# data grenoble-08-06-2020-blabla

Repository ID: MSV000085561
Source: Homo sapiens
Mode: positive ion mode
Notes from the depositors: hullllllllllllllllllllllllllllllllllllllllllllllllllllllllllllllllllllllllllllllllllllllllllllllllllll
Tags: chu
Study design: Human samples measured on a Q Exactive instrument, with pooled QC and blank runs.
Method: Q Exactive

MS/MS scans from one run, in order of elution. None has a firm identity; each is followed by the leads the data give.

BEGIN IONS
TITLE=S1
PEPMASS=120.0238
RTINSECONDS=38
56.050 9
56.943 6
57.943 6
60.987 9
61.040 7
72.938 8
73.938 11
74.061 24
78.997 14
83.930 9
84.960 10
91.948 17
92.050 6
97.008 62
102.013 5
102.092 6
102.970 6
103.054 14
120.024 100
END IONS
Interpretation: No confident match or formula.

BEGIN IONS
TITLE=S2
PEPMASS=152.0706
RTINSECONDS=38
53.940 8
70.942 4
78.998 5
88.953 4
92.900 2
97.008 38
105.955 3
106.066 3
106.992 7
107.049 3
107.960 3
110.060 81 C6H8NO+ (C2H2O lost)
111.044 4 C6H7O2+ (C2H3N lost)
123.966 8
124.076 3
125.003 32
133.950 11
134.060 6 C8H8NO+ (H2O lost)
152.070 100 C8H10NO2+ (precursor)
END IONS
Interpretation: Tentatively Acetaminophen, CC(=O)Nc1ccc(O)cc1 or a related isomer (C8H9NO2, [M+H]+). Estimated probability 0.68.
Candidates for C8H9NO2 [M+H]+, with the chance of each: Acetaminophen, CC(=O)Nc1ccc(O)cc1, p=44% | none of these, p=56%

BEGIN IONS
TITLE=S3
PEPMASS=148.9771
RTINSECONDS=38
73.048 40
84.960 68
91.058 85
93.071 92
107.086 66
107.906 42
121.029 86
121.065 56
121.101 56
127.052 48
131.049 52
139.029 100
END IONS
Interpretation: Probably not a sample metabolite as such: iron adduct ion, FeC2H7NO3+. This scan alone may not settle the call. Estimated probability 0.62.
